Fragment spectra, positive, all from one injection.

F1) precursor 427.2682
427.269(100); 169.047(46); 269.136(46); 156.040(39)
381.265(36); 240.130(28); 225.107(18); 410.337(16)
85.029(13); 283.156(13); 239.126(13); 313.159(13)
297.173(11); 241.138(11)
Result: Tentative composition C21H40NaO7+. This scan alone may not settle the call. It comes off at 2.0 min.

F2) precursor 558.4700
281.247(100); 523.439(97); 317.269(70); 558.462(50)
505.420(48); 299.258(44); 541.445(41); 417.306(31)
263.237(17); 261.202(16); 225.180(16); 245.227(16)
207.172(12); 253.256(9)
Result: Tentative composition C32H64NO6+. It comes off at 2.0 min.
Assigned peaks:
- 541.445 C32H61O6+ loss of NH3
- 523.439 C32H59O5+ loss of H2O + NH3
- 317.269 C18H37O4+
- 299.258 C18H35O3+
- 281.247 C18H33O2+
- 263.237 C18H31O+
- 245.227 C18H29+

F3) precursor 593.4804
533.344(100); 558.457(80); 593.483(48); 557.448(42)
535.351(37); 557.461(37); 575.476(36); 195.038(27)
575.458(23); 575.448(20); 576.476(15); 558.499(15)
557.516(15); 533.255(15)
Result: The ion is C36H65O6+. This scan alone may not settle the call. It comes off at 2.0 min.

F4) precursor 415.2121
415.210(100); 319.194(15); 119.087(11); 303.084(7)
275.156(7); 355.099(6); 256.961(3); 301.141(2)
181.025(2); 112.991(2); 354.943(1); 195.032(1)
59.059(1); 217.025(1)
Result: Tentative composition C22H32NaO6+. This scan alone may not settle the call. It comes off at 2.0 min.

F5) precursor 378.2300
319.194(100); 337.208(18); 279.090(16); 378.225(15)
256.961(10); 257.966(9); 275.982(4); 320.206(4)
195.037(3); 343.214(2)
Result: Tentative composition C21H32NO5+. Possibly formed in the source. Much of the strong signal is not assigned to this ion. It comes off at 2.0 min.

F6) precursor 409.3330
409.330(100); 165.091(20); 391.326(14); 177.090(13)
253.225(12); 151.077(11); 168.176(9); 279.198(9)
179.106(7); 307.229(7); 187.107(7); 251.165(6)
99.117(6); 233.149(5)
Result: Tentative composition C25H45O4+. This scan alone may not settle the call. It comes off at 2.0 min.

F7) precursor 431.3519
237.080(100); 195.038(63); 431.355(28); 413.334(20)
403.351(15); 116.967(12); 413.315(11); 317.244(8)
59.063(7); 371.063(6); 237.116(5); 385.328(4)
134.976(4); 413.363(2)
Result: Tentative composition C28H47O3+. Another ion of the same compound would help confirm this. It comes off at 2.1 min.

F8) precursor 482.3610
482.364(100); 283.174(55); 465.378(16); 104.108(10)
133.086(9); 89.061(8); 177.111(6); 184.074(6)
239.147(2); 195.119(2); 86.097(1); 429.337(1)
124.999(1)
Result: Tentative composition C24H53NO6P+. It comes off at 2.1 min.

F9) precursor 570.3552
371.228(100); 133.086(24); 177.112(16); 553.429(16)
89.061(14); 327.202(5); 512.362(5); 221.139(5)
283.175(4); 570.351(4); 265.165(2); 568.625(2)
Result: Tentative composition C28H54NNaO7P+. This scan alone may not settle the call. It comes off at 2.1 min.

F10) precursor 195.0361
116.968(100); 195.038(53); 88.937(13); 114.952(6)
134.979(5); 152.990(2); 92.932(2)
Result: Reads as inorganic or metal-containing ion. It comes off at 2.1 min.

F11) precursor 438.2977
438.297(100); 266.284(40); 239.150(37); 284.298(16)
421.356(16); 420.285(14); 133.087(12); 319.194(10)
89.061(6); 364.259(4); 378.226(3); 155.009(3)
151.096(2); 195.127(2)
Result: The ion is C21H45NO6P+. This scan alone may not settle the call. It comes off at 2.1 min.

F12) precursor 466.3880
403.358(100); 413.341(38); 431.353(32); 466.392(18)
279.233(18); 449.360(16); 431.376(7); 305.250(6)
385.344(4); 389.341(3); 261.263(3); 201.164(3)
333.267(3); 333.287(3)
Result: Tentatively the lipid FA 28:4;O2 (C28H48O4, [M+NH4]+). It comes off at 2.1 min.
Assigned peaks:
- 466.392 precursor
- 431.353 C28H47O3+ loss of H2O + NH3
- 413.341 C28H45O2+ loss of 2 H2O + NH3
- 403.358 C27H47O2+ loss of CH5NO2
- 305.250 C20H33O2+
- 279.233 C18H31O2+

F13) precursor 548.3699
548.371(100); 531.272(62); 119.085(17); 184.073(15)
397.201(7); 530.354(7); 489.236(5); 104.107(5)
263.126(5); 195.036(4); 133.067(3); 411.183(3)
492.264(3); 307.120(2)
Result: The ion is C28H55NO7P+. This scan alone may not settle the call. It comes off at 2.1 min.

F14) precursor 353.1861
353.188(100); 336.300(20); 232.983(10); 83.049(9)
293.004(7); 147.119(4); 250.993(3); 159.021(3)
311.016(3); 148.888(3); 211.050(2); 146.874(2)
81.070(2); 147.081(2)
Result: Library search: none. No formula scored well. Fragments with one fitting formula: 83.049 C5H7O+, 81.070 C6H9+. It comes off at 2.1 min.

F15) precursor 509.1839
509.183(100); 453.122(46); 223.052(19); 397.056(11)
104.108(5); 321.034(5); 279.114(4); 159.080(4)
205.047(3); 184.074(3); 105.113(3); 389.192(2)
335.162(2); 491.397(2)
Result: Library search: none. No formula scored well. Precursor loses C4H8 to 453.122. Fragments with one fitting formula: 105.113 C3H13N4+, 104.108 C5H14NO+. It comes off at 2.1 min.

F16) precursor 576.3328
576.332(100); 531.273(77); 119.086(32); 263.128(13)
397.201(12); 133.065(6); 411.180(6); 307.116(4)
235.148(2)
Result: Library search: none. Tentative formulas, best first: C35H46NO6+ (score 0.47, explains 94%); C28H51NO9P+ (score 0.14, explains 100%). Precursor loses C2H7N to 531.273. Fragments with one fitting formula: 119.086 C9H11+. It comes off at 2.2 min.

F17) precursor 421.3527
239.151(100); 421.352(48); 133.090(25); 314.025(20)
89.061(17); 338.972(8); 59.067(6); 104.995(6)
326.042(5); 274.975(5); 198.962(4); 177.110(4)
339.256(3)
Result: Tentative composition C23H49O6+. Another ion of the same compound would help confirm this. It comes off at 2.2 min.

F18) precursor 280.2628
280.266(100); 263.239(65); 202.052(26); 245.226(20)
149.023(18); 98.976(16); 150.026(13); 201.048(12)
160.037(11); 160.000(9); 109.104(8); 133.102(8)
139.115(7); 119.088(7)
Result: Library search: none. No formula scored well. Precursor loses H2O + NH3 to 245.226. It comes off at 2.2 min.

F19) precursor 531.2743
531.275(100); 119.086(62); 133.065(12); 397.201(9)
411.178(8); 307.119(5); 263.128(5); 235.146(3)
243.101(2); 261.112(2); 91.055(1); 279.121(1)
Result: Tentative composition C33H39O6+. Another ion of the same compound would help confirm this. It comes off at 2.3 min.
Assigned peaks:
- 531.275 precursor
- 411.178 C24H27O6+
- 397.201 C24H29O5+
- 307.119 C16H19O6+
- 263.128 C15H19O4+
- 133.065 C9H9O+
- 119.086 C9H11+

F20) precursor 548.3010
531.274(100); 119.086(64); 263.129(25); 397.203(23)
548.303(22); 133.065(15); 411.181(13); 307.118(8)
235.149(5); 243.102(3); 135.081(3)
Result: Ion C33H42NO6+, likely [M+NH4]+ of C33H38O6; structure open. It comes off at 2.3 min.
Assigned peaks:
- 548.303 precursor
- 531.274 C33H39O6+ loss of NH3
- 411.181 C24H27O6+
- 397.203 C24H29O5+
- 307.118 C16H19O6+
- 263.129 C15H19O4+
- 235.149 C18H19+
- 133.065 C9H9O+
- 119.086 C9H11+

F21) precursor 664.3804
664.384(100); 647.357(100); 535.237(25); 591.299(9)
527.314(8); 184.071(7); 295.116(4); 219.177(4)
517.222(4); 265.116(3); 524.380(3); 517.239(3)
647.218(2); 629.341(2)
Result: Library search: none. No formula scored well. Precursor loses NH3 to 647.357. It comes off at 2.3 min.

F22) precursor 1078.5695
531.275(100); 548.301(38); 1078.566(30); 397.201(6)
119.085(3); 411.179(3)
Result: Tentative composition C66H80NO12+. Another ion of the same compound would help confirm this. Much of the strong signal is not assigned to this ion. It comes off at 2.3 min.

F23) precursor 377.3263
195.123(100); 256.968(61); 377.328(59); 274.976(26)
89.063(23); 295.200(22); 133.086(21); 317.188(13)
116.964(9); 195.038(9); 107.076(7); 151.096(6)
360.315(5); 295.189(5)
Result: Tentative composition C21H45O5+. It comes off at 2.3 min.

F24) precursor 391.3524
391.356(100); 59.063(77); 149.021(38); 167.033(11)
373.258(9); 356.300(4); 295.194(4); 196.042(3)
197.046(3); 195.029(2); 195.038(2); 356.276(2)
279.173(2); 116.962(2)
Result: Tentative composition C21H47N2O4+. Another ion of the same compound would help confirm this. It comes off at 2.3 min.

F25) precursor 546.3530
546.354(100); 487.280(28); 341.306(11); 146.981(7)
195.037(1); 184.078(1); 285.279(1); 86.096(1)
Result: Probably LPC 18:0, C26H54NO7P, as [M+Na]+. It comes off at 2.3 min.
Assigned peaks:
- 546.354 precursor
- 487.280 C23H45NaO7P+ loss of C3H9N
- 341.306 C21H41O3+
- 146.981 C2H5NaO4P+

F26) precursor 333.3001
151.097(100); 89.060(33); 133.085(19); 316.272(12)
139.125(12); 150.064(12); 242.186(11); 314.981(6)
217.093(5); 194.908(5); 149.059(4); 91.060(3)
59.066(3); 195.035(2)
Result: Ion C19H41O4+, likely [M+H]+ of C19H40O4; structure open. Class: Organooxygen compounds. This scan alone may not settle the call. It comes off at 2.4 min.
Assigned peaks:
- 151.097 C6H15O4+
Chance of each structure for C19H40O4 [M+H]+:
- 2-[2-(2-tridecoxyethoxy)ethoxy]ethanol, CCCCCCCCCCCCCOCCOCCOCCO: 37%
- 2-[2-[2-(11-methyldodecoxy)ethoxy]ethoxy]ethanol, CC(C)CCCCCCCCCCOCCOCCOCCO: 3%
- none of these: 60%

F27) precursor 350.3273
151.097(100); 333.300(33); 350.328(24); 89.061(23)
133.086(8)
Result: [M+NH4]+ of C19H40O4; a weak lead is 2-[2-(2-tridecoxyethoxy)ethoxy]ethanol, CCCCCCCCCCCCCOCCOCCOCCO or something close to it. Class: Organooxygen compounds. It comes off at 2.4 min.
Assigned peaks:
- 350.328 precursor
- 333.300 C19H41O4+ loss of NH3
- 151.097 C6H15O4+
Chance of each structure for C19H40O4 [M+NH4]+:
- 2-[2-(2-tridecoxyethoxy)ethoxy]ethanol, CCCCCCCCCCCCCOCCOCCOCCO: 51%
- none of these: 49%

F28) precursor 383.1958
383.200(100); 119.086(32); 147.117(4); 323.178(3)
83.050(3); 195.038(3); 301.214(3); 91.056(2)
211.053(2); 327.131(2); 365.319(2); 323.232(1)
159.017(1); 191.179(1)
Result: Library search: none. No formula scored well. Fragments with one fitting formula: 147.117 C11H15+, 119.086 C9H11+, 83.050 C5H7O+. It comes off at 2.4 min.

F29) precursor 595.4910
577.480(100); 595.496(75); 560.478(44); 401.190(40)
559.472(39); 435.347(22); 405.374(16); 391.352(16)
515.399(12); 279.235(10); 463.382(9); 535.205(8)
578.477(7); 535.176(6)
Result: The ion is C36H67O6+. This scan alone may not settle the call. It comes off at 2.4 min.

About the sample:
Source: Homo sapiens
Method: positive mode QTOF
Material: fasted plasma
Clinical group: bipolar disorder (type I)
Data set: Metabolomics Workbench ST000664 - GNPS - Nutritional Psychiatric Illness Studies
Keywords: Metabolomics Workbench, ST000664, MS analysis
